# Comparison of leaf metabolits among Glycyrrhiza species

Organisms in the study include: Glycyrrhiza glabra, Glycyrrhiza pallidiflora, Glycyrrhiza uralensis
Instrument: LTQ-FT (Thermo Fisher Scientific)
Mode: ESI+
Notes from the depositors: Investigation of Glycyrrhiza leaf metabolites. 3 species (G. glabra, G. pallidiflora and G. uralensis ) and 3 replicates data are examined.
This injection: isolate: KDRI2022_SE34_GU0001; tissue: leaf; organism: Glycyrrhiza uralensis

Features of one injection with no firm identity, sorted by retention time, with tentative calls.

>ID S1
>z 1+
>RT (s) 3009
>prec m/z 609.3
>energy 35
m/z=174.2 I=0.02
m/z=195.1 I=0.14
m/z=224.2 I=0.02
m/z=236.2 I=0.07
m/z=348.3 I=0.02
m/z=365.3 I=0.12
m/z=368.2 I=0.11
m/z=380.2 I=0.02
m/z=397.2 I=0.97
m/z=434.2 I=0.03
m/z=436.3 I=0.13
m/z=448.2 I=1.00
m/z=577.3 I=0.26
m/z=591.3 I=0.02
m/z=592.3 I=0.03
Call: Ion formula probably C33H41N2O9+. The call may need more than this one scan. (p = 0.73).
Possible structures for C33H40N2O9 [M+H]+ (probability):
  Reserpine, COC(=O)C1C2CC3c4[nH]c5cc(OC)ccc5c4CCN3CC2CC(OC(=O)c2cc(OC)c(OC)c(OC)c2)C1OC, p=0.51
  Methoserpidine, COC(=O)C1C2CC3c4[nH]c5ccc(OC)cc5c4CCN3CC2CC(OC(=O)c2cc(OC)c(OC)c(OC)c2)C1OC, p=0.06
  something else, p=0.43

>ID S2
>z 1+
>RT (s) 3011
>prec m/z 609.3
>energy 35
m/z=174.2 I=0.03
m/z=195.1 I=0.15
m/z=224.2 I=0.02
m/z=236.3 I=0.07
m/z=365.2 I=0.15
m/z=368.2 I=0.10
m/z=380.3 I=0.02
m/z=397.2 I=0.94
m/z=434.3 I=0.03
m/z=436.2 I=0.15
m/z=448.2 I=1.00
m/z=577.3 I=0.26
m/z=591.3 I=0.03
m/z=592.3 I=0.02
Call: Ion formula probably C33H41N2O9+. The call may need more than this one scan. (p = 0.76).
Possible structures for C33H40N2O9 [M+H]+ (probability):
  Reserpine, COC(=O)C1C2CC3c4[nH]c5cc(OC)ccc5c4CCN3CC2CC(OC(=O)c2cc(OC)c(OC)c(OC)c2)C1OC, p=0.57
  Methoserpidine, COC(=O)C1C2CC3c4[nH]c5ccc(OC)cc5c4CCN3CC2CC(OC(=O)c2cc(OC)c(OC)c(OC)c2)C1OC, p=0.07
  something else, p=0.36

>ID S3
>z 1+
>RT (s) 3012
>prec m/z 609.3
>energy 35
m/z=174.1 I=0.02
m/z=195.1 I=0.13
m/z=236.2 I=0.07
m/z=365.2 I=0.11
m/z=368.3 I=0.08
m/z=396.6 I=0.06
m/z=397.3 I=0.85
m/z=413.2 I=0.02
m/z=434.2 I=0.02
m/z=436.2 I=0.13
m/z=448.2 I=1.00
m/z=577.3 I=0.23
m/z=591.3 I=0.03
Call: Ion formula probably C33H41N2O9+. The call may need more than this one scan. (p = 0.75).
Possible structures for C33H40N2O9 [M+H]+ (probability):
  Reserpine, COC(=O)C1C2CC3c4[nH]c5cc(OC)ccc5c4CCN3CC2CC(OC(=O)c2cc(OC)c(OC)c(OC)c2)C1OC, p=0.57
  Methoserpidine, COC(=O)C1C2CC3c4[nH]c5ccc(OC)cc5c4CCN3CC2CC(OC(=O)c2cc(OC)c(OC)c(OC)c2)C1OC, p=0.07
  something else, p=0.36

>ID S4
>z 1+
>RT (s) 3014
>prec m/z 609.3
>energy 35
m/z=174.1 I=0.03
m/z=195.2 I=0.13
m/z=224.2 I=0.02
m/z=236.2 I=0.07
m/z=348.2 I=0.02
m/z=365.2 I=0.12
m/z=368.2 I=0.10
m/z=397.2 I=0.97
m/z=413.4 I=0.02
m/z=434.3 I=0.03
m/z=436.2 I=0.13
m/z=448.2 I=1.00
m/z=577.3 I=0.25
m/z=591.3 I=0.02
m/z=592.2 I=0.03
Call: Ion formula probably C33H41N2O9+. The call may need more than this one scan. (p = 0.75).
Possible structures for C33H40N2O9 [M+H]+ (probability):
  Reserpine, COC(=O)C1C2CC3c4[nH]c5cc(OC)ccc5c4CCN3CC2CC(OC(=O)c2cc(OC)c(OC)c(OC)c2)C1OC, p=0.57
  Methoserpidine, COC(=O)C1C2CC3c4[nH]c5ccc(OC)cc5c4CCN3CC2CC(OC(=O)c2cc(OC)c(OC)c(OC)c2)C1OC, p=0.07
  something else, p=0.36

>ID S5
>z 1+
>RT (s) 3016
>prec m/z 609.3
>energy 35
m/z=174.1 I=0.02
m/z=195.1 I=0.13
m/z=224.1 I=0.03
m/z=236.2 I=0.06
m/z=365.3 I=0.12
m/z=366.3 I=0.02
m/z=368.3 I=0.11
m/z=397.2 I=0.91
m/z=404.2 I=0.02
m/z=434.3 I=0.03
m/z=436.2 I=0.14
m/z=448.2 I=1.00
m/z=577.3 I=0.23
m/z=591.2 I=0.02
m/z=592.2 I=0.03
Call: Ion formula probably C33H41N2O9+. The call may need more than this one scan. (p = 0.74).
Possible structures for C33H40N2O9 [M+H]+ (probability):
  Reserpine, COC(=O)C1C2CC3c4[nH]c5cc(OC)ccc5c4CCN3CC2CC(OC(=O)c2cc(OC)c(OC)c(OC)c2)C1OC, p=0.51
  Methoserpidine, COC(=O)C1C2CC3c4[nH]c5ccc(OC)cc5c4CCN3CC2CC(OC(=O)c2cc(OC)c(OC)c(OC)c2)C1OC, p=0.06
  something else, p=0.43

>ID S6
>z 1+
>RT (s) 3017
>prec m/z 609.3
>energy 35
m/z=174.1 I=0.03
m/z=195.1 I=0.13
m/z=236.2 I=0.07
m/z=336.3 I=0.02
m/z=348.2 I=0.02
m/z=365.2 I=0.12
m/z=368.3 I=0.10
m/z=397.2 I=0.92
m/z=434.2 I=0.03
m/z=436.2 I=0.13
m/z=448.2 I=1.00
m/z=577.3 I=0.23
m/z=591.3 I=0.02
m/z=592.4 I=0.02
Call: Tentatively Reserpine, COC(=O)C1C2CC3c4[nH]c5cc(OC)ccc5c4CCN3CC2CC(OC(=O)c2cc(OC)c(OC)c(OC)c2)C1OC (C33H40N2O9, [M+H]+). The call may need more than this one scan. (p = 0.52).
Possible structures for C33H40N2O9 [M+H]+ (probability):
  Reserpine, COC(=O)C1C2CC3c4[nH]c5cc(OC)ccc5c4CCN3CC2CC(OC(=O)c2cc(OC)c(OC)c(OC)c2)C1OC, p=0.52
  Methoserpidine, COC(=O)C1C2CC3c4[nH]c5ccc(OC)cc5c4CCN3CC2CC(OC(=O)c2cc(OC)c(OC)c(OC)c2)C1OC, p=0.07
  something else, p=0.41

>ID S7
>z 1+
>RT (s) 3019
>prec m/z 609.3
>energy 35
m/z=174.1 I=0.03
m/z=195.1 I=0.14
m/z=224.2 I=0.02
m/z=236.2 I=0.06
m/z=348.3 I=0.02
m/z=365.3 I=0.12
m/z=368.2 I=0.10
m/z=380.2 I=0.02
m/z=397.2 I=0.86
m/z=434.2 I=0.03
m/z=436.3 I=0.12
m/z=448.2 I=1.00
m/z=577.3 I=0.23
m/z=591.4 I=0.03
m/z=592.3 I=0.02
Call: Tentatively Reserpine, COC(=O)C1C2CC3c4[nH]c5cc(OC)ccc5c4CCN3CC2CC(OC(=O)c2cc(OC)c(OC)c(OC)c2)C1OC (C33H40N2O9, [M+H]+). The call may need more than this one scan. (p = 0.51).
Possible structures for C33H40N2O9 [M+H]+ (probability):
  Reserpine, COC(=O)C1C2CC3c4[nH]c5cc(OC)ccc5c4CCN3CC2CC(OC(=O)c2cc(OC)c(OC)c(OC)c2)C1OC, p=0.51
  Methoserpidine, COC(=O)C1C2CC3c4[nH]c5ccc(OC)cc5c4CCN3CC2CC(OC(=O)c2cc(OC)c(OC)c(OC)c2)C1OC, p=0.07
  something else, p=0.42

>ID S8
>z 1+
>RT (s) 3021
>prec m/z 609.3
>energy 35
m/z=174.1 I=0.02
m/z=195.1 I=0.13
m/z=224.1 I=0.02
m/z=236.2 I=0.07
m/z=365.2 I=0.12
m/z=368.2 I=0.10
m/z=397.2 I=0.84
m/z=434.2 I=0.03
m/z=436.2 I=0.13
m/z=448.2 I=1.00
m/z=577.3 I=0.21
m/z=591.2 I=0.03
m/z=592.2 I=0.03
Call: Tentatively Reserpine, COC(=O)C1C2CC3c4[nH]c5cc(OC)ccc5c4CCN3CC2CC(OC(=O)c2cc(OC)c(OC)c(OC)c2)C1OC (C33H40N2O9, [M+H]+). The call may need more than this one scan. (p = 0.51).
Possible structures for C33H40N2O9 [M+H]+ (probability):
  Reserpine, COC(=O)C1C2CC3c4[nH]c5cc(OC)ccc5c4CCN3CC2CC(OC(=O)c2cc(OC)c(OC)c(OC)c2)C1OC, p=0.51
  Methoserpidine, COC(=O)C1C2CC3c4[nH]c5ccc(OC)cc5c4CCN3CC2CC(OC(=O)c2cc(OC)c(OC)c(OC)c2)C1OC, p=0.07
  something else, p=0.42
